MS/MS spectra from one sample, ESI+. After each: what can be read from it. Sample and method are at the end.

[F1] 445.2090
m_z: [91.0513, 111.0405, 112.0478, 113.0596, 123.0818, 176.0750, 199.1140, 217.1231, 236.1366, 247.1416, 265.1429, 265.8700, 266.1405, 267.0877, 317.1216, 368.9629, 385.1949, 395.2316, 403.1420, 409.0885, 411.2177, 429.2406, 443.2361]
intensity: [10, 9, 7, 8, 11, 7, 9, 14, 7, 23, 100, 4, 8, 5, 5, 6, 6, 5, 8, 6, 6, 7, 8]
[M+H]+ of C21H32O10; a weak lead is dihydrophaseic acid 4-O-glucoside, CC(C=CC1(O)C2(C)COC1(C)CC(OC1OC(CO)C(O)C(O)C1O)C2)=CC(=O)O or something close to it. Estimated probability 0.58. Eluted at 159 s.
Candidates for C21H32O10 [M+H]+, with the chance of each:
- 0.43 dihydrophaseic acid 4-O-glucoside, CC(C=CC1(O)C2(C)COC1(C)CC(OC1OC(CO)C(O)C(O)C1O)C2)=CC(=O)O
- 0.57 other
Assigned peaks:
- 317.1216 C14H21O8+
- 267.0877 C13H15O6+
- 265.1429 C15H21O4+
- 217.1231 C14H17O2+
- 113.0596 C6H9O2+

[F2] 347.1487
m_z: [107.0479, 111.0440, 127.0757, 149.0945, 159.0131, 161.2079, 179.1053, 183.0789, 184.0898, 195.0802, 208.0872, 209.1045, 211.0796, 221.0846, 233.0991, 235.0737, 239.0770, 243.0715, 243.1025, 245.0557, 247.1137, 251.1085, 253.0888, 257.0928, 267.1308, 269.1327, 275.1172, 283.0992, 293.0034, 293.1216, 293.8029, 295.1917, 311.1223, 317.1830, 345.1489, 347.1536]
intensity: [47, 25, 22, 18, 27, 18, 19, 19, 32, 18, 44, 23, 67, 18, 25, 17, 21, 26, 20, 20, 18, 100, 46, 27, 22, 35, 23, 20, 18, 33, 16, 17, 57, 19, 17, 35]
Tentative composition C19H23O6+. A better scan would help confirm this. Much of the strong signal is not assigned to this ion. Eluted at 161 s.

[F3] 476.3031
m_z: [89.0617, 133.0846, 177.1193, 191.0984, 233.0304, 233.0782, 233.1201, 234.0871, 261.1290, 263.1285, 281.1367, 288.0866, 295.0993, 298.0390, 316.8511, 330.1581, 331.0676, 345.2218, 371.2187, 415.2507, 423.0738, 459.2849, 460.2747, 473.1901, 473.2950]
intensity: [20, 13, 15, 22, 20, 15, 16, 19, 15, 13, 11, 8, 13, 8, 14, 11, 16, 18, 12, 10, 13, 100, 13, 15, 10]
Tentative composition C20H46NO11+. A better scan would help confirm this. Much of the strong signal is not assigned to this ion. Eluted at 161 s.

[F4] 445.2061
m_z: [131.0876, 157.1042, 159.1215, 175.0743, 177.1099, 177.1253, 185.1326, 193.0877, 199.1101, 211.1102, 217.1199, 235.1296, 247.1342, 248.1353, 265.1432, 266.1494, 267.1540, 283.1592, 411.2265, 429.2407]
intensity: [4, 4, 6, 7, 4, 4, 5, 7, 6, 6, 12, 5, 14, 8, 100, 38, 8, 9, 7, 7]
Ion C21H33O10+, likely [M+H]+ of C21H32O10; structure open. A better scan would help confirm this. Estimated probability 0.77. Eluted at 162 s.
Candidates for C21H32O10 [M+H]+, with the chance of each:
- 0.35 dihydrophaseic acid 4-O-glucoside, CC(C=CC1(O)C2(C)COC1(C)CC(OC1OC(CO)C(O)C(O)C1O)C2)=CC(=O)O
- 0.65 other
Assigned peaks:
- 265.1432 C15H21O4+
- 247.1342 C15H19O3+
- 211.1102 C15H15O+
- 199.1101 C14H15O+
- 185.1326 C14H17+
- 175.0743 C11H11O2+

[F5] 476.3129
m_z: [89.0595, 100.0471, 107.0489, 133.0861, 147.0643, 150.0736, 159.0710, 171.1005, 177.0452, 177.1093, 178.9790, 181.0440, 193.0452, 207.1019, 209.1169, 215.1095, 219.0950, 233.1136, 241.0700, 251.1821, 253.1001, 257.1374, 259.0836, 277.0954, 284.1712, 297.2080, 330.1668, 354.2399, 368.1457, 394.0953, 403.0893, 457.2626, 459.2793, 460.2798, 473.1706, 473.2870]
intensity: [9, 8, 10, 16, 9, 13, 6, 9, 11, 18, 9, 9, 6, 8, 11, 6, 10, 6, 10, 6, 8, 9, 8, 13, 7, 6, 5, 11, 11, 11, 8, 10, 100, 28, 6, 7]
Tentative composition C26H42N3O5+. A better scan would help confirm this. Eluted at 163 s.

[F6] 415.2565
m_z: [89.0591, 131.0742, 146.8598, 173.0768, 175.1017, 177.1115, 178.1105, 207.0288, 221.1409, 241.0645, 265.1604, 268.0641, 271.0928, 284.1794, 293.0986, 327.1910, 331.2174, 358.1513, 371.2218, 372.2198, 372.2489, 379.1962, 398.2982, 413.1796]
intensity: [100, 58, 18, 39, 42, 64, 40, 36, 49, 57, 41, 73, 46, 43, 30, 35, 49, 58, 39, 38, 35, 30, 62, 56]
The ion is C18H39O10+. A better scan would help confirm this. Much of the strong signal is not assigned to this ion. Eluted at 163 s.

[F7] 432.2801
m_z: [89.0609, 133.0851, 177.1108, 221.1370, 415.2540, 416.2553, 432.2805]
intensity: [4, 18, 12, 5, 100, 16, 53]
Likely Nonaethylene glycol, OCCOCCOCCOCCOCCOCCOCCOCCOCCO (C18H38O10, [M+NH4]+). Estimated probability 0.87. Eluted at 164 s.
Candidates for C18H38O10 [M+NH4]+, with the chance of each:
- 0.87 Nonaethylene glycol, OCCOCCOCCOCCOCCOCCOCCOCCOCCO
- 0.13 other
Assigned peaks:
- 432.2805 C18H42NO10+ precursor
- 415.2540 C18H39O10+ loss of NH3
- 221.1370 C10H21O5+ from *CCOCCOCCOCCOCCO
- 177.1108 C8H17O4+ from *CCOCCOCCOCCO
- 133.0851 C6H13O3+ from *CCOCCOCCO
- 89.0609 C4H9O2+ from *CCOCCO

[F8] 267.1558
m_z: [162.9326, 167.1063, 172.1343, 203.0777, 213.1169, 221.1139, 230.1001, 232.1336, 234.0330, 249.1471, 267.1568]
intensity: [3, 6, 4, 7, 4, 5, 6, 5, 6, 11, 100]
Tentative composition C13H24NaO4+. A better scan would help confirm this. Eluted at 165 s.

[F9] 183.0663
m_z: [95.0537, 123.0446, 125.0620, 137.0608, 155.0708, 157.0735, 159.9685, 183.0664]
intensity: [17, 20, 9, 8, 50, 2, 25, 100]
[M+H]+ of C9H10O4; a weak lead is Syringaldehyde, COc1cc(C=O)cc(OC)c1O or something close to it. Class: Phenols. Estimated probability 0.62. Eluted at 170 s.
Candidates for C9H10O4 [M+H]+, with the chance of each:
- 0.25 Syringaldehyde, COc1cc(C=O)cc(OC)c1O
- 0.11 COC1=C(OC)C2OC2(C=O)C=C1
- 0.64 other
Assigned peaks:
- 183.0664 C9H11O4+ precursor
- 155.0708 C8H11O3+ loss of CO
- 137.0608 C8H9O2+ loss of CH2O2
- 123.0446 C7H7O2+ loss of C2H4O2

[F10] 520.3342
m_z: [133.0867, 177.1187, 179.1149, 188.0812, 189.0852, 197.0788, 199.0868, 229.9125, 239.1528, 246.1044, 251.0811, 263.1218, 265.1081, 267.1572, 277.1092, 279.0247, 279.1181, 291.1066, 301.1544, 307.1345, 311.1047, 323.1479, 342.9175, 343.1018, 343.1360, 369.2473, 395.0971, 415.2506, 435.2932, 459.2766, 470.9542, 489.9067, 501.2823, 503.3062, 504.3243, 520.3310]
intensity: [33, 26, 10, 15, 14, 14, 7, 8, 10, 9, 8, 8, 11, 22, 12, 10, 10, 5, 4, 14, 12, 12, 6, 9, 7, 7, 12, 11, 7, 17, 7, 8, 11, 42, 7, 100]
The ion is C22H50NO12+. A better scan would help confirm this. Eluted at 170 s.

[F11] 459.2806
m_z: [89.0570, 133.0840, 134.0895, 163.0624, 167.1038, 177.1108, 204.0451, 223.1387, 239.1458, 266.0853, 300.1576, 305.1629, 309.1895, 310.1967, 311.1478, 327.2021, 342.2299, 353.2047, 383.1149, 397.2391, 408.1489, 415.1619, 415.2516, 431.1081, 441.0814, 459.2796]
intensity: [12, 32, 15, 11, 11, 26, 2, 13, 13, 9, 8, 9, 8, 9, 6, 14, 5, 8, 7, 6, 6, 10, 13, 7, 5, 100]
The ion is C20H43O11+. Eluted at 171 s.

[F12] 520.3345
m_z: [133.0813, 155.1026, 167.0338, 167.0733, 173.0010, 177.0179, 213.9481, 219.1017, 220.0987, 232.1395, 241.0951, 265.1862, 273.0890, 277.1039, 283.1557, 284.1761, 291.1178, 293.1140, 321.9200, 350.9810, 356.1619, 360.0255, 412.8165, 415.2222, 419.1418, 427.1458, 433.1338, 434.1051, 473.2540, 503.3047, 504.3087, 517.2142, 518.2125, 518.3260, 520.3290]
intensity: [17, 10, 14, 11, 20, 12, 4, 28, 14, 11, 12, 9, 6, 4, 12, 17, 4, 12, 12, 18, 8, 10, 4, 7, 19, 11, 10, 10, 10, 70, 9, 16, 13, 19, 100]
The ion is C22H50NO12+. A better scan would help confirm this. Eluted at 172 s.

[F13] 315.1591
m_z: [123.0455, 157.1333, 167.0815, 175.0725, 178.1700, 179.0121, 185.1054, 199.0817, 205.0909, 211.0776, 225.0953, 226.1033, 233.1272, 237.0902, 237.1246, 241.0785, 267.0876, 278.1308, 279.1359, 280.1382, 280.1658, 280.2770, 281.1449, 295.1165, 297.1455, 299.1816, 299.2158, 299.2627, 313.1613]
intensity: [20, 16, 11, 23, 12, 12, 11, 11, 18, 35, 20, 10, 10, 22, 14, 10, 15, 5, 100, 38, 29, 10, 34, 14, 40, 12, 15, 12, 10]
Ion C19H23O4+, likely [M+H]+ of C19H22O4; structure open. Much of the strong signal is not assigned to this ion. Eluted at 173 s.

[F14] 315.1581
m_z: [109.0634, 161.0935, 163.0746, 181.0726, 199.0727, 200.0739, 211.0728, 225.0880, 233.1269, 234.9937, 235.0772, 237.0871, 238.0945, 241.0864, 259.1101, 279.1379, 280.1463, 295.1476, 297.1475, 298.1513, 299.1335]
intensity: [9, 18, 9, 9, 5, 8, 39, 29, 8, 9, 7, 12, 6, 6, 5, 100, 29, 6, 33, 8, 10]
The ion is C19H23O4+. A better scan would help confirm this. Estimated probability 0.95. Eluted at 174 s.
Assigned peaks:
- 297.1475 C19H21O3+ loss of H2O
- 280.1463 C19H20O2+•
- 279.1379 C19H19O2+ loss of 2 H2O
- 241.0864 C15H13O3+ loss of C4H10O
- 163.0746 C10H11O2+
- 109.0634 C7H9O+

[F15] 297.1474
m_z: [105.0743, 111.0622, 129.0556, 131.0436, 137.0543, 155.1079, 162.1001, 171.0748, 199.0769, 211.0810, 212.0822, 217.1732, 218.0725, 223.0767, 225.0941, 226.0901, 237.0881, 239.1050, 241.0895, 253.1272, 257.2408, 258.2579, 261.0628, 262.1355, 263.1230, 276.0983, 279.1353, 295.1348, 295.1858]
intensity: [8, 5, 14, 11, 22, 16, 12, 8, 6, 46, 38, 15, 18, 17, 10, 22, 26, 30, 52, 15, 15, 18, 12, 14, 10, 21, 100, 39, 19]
Tentative composition C19H21O3+. Eluted at 175 s.

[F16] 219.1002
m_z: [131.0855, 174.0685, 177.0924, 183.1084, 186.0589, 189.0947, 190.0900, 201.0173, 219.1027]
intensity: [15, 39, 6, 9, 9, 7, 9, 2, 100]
The ion is C13H15O3+. A better scan would help confirm this. Estimated probability 0.96. Eluted at 175 s.
Assigned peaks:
- 219.1027 C13H15O3+ precursor
- 174.0685 C11H10O2+•
- 131.0855 C10H11+ loss of C3H4O3

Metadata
Organism: Homo sapiens
MS platform: maXis
Preparation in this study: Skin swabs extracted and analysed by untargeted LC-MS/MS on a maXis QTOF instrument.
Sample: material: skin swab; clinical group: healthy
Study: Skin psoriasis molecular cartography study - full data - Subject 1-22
